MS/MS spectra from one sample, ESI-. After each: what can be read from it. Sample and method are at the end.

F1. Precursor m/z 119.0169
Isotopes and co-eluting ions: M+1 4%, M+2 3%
strong (>30%): 59.0134 [C2H3O2- (loss of C2H4S)]
Call: Ion formula probably C4H7O2S-. This ion alone may not settle the call. Retention time: 38 s. Energy setting: 35.

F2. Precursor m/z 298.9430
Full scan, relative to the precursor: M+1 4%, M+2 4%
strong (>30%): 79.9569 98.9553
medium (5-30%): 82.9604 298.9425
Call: Reads as inorganic or metal-containing ion. Retention time: 42 s. Energy setting: 35.

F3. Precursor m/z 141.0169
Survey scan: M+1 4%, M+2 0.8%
strong (>30%): 59.0134 [C2H3O2- (loss of C2H3NaO2)]
Call: Composition C4H6NaO4-; not identified further. This ion alone may not settle the call. Retention time: 40 s. Energy setting: 35.

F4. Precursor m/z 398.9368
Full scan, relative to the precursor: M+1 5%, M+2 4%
strong (>30%): 79.9569 98.9552 398.9354 [C10H8ClN2O9S2- precursor]
medium (5-30%): 82.9604 118.9919 [C2H3N2O2S-] 168.9886
weak (<5%): 59.0135 61.9879 84.9902 99.9254 116.9282 339.1988
Call: Ion formula probably C10H8ClN2O9S2-. Retention time: 43 s. Energy setting: 35.

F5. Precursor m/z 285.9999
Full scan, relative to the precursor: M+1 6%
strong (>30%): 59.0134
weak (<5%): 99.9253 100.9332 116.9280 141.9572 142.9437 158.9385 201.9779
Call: Fragments with one fitting formula: 59.0134 C2H3O2-. Formula candidates: C5H10N3O7P2- (score 0.14, explains 50%). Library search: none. Retention time: 31 s. Energy setting: 35.

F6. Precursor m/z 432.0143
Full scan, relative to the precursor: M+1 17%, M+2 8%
strong (>30%): 214.0013 215.0087 352.0563 [C15H12F2N3O3S- (loss of SO3)]
medium (5-30%): 303.0453
weak (<5%): 147.0018 195.0027 229.0245
Call: C15H12F2N3O6S2-; most likely C15H13F2N3O6S2 as [M-H]-. No structure assigned. Class: Benzimidazoles. Retention time: 47 s. Energy setting: 35.
Chance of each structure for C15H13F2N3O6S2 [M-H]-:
- COc1c(OS(=O)(=O)O)ccnc1CSc1nc2ccc(OC(F)F)cc2[nH]1 (in silico): 0.16
- none of these: 0.84

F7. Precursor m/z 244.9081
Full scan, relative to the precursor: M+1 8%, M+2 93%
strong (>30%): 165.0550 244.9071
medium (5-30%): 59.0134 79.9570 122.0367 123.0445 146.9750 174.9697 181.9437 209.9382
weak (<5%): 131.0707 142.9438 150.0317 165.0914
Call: C8Cl3N2O-; most likely C8HCl3N2O as [M-H]-. No structure assigned. Retention time: 44 s. Energy setting: 35.

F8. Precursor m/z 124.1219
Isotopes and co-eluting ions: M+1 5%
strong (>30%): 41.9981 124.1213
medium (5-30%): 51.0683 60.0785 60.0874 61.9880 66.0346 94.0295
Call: Formula: undetermined. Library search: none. Retention time: 32 s. Energy setting: 35.

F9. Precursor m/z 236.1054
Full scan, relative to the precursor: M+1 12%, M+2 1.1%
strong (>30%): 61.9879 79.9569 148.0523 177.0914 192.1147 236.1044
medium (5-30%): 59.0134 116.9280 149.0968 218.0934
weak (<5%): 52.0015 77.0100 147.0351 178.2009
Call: Losses from the precursor: CO2 to 192.1147. Fragments with one fitting formula: 59.0134 C2H3O2-. Formula candidates: C9H19NO4P- (score 0.20, explains 60%). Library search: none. Retention time: 39 s. Energy setting: 35.

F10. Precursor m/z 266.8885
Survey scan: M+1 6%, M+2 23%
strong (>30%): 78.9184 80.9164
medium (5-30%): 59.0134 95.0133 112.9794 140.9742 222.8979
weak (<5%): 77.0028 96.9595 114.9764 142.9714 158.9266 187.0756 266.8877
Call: Reads as inorganic or metal-containing ion. Retention time: 46 s. Energy setting: 35.

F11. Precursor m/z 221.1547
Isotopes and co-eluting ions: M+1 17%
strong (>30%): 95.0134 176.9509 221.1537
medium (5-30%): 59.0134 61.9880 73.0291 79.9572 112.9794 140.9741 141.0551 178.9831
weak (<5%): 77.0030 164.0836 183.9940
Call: Composition C14H21O2-; not identified further. Retention time: 44 s. Energy setting: 35.

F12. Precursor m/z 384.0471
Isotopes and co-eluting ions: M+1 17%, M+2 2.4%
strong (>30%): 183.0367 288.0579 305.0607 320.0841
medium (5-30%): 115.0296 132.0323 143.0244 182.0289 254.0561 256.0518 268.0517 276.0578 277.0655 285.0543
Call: Formula candidates: C15H12F2N3O5S- (score 0.33, explains 98%). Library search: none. Retention time: 49 s. Energy setting: 35.

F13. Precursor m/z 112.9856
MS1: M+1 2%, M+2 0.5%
strong (>30%): 68.9953 [CF3- (loss of CO2)]
weak (<5%): 40.0188 41.0029
Call: [M-H]- of C2HF3O2; a weak lead is Trifluoroacetic acid, O=C(O)C(F)(F)F or something close to it. Retention time: 39 s. Energy setting: 35.
Chance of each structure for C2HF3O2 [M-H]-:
- Trifluoroacetic acid, O=C(O)C(F)(F)F: 0.49
- none of these: 0.51

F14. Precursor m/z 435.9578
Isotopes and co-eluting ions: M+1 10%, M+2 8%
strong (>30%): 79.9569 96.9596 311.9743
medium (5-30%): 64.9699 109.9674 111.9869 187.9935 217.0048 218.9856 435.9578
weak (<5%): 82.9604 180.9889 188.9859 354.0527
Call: Reads as inorganic or metal-containing ion. Retention time: 48 s. Energy setting: 35.

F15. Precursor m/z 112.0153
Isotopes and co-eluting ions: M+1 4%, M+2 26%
strong (>30%): 41.9981 [CNO- (loss of C2H2N2O)]
medium (5-30%): 41.0141 68.9953 112.0146 [C3H2N3O2- precursor]
weak (<5%): 40.0189 41.0029 [C2HO- (loss of CHN3O)] 70.0295
Call: Tentatively 2H-1,2,4-triazine-3,5-dione, O=c1cn[nH]c(=O)[nH]1 (C3H3N3O2, [M-H]-). Retention time: 32 s. Energy setting: 35.
Chance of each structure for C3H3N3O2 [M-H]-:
- 2H-1,2,4-triazine-3,5-dione, O=c1cn[nH]c(=O)[nH]1: 0.69
- 2-amino-1H-imidazole-4,5-dione, NC1=NC(=O)C(=O)N1: 0.05
- none of these: 0.26

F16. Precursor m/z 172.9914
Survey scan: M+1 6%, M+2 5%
strong (>30%): 93.0340 [C6H5O- from *Oc1ccccc1]
medium (5-30%): 79.9570
Call: Phenylsulfate, O=S(=O)(O)Oc1ccccc1; C6H6O4S, [M-H]-. No standard was run. Class: Organic sulfuric acids and derivatives. Retention time: 51 s. Energy setting: 35.
Chance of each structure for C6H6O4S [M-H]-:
- Phenylsulfate, O=S(=O)(O)Oc1ccccc1: 0.94
- none of these: 0.06

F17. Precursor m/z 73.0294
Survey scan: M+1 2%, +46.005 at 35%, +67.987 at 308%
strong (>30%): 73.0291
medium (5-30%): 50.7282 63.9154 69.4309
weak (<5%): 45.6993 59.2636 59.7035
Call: Composition C3H5O2-; not identified further. This scan alone may not settle the call. Retention time: 41 s. Energy setting: 35.

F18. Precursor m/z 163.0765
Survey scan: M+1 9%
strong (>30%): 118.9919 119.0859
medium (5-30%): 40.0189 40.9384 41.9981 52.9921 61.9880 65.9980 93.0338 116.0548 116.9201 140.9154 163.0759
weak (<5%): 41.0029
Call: Composition C10H11O2-; not identified further. Some main peaks are unassigned, so the spectrum may be mixed. Retention time: 43 s. Energy setting: 35.

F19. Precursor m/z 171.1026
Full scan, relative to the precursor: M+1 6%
strong (>30%): 41.9981 59.0134 [C2H3O2-] 89.0239 [C3H5O3- (loss of C6H10)]
medium (5-30%): 41.0029 [C2HO-] 43.0185 [C2H3O-] 57.0343 [C3H5O-] 68.9954 75.0085 [C2H3O3- (loss of C7H12)] 99.0811 [C6H11O- (loss of C3H4O2)] 100.9874 111.0811 [C7H11O- (loss of C2H4O2)] 127.0759 [C7H11O2- (loss of C2H4O)] 128.9824 171.1020 [C9H15O3- precursor]
Call: Composition C9H15O3-; not identified further. Retention time: 37 s. Energy setting: 35.

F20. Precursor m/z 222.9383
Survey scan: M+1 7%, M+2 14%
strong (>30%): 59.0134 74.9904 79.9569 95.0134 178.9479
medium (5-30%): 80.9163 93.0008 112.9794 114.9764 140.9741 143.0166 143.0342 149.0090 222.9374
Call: Composition C7H3Cl2O4-; not identified further. The selected precursor is its M+2 isotope peak. Retention time: 47 s. Energy setting: 35.

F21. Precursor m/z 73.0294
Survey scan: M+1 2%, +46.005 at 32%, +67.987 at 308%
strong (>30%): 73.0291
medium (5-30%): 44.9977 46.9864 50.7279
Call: Composition C3H5O2-; not identified further. This scan alone may not settle the call. Retention time: 36 s. Energy setting: 35.

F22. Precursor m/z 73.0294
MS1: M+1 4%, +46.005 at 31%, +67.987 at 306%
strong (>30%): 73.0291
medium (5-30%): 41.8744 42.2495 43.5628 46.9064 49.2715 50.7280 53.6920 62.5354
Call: Ion formula probably C3H5O2-. This scan alone may not settle the call. Retention time: 31 s. Energy setting: 35.

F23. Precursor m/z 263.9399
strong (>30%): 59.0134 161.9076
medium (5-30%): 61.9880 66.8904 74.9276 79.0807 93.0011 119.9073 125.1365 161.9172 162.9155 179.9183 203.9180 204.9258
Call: Reads as inorganic or metal-containing ion. The spectrum may be mixed. Retention time: 32 s. Energy setting: 35.

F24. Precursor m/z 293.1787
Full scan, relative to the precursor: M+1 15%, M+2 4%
strong (>30%): 96.9597 [HO4S-]
medium (5-30%): 293.1789 [C14H29O4S- precursor]
Call: C14H29O4S-; most likely C14H30O4S as [M-H]-. No structure assigned. Retention time: 50 s. Energy setting: 35.
Chance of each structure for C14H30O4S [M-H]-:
- Myristyl sulfate, CCCCCCCCCCCCCCOS(=O)(=O)O: 0.30
- sodium-tetradecyl-sulfate, CCCCC(CC)CCC(CC(C)C)OS(=O)(=O)O: 0.11
- none of these: 0.59

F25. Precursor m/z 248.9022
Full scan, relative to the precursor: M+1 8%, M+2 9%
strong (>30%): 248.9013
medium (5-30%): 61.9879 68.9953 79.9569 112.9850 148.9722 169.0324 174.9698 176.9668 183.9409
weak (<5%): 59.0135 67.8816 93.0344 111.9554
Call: Formula: undetermined. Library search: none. Retention time: 45 s. Energy setting: 35.

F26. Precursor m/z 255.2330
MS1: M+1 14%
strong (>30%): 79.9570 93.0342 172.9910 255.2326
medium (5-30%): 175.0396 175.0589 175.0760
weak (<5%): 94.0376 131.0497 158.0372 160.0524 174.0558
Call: Ion formula probably C16H31O2-. Retention time: 51 s. Energy setting: 35.

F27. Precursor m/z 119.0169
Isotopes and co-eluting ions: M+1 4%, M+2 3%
strong (>30%): 59.0134 [C2H3O2- (loss of C2H4S)]
Call: Ion formula probably C4H7O2S-. This ion alone may not settle the call. Retention time: 33 s. Energy setting: 35.

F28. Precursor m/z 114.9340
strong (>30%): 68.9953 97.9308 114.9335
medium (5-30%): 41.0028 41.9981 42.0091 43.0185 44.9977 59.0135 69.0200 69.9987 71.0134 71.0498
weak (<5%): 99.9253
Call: Formula: undetermined. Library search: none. The spectrum may be mixed. Retention time: 37 s. Energy setting: 35.

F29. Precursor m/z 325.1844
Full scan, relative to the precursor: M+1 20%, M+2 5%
strong (>30%): 183.0113 [C8H7O3S-] 325.1832 [C18H29O3S- precursor]
medium (5-30%): 184.0191 [C8H8O3S-•] 197.0270 [C9H9O3S-]
weak (<5%): 59.0134 79.9569 170.0036 198.0346
Call: [M-H]- of C18H30O3S; a weak lead is 4-dodecan-6-ylbenzenesulfonic acid, CCCCCCC(CCCCC)c1ccc(S(=O)(=O)O)cc1 or something close to it. Class: Benzene and substituted derivatives. Retention time: 28 s. Energy setting: 35.
Chance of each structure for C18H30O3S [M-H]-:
- 4-dodecan-3-ylbenzenesulfonic acid, CCCCCCCCCC(CC)c1ccc(S(=O)(=O)O)cc1: 0.30
- 4-dodecan-2-ylbenzenesulfonic acid, CCCCCCCCCCC(C)c1ccc(S(=O)(=O)O)cc1: 0.09
- 4-dodecan-6-ylbenzenesulfonic acid, CCCCCCC(CCCCC)c1ccc(S(=O)(=O)O)cc1: 0.03
- 4-(4,6,8-trimethylnonan-3-yl)benzenesulfonic acid, CCC(c1ccc(S(=O)(=O)O)cc1)C(C)CC(C)CC(C)C: 0.03
- none of these: 0.55

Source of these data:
Organism or sample type: Homo sapiens
Mass spectrometer: Thermo Orbitrap Fusion Lumos Tribrid
Material: bone marrow serum
Time: day 28 after CAR T infusion
Method: HILIC negative
Treatment: CD19 CAR T cell therapy
Clinical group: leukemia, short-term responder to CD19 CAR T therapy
Sample: outcome: Short term responders
Data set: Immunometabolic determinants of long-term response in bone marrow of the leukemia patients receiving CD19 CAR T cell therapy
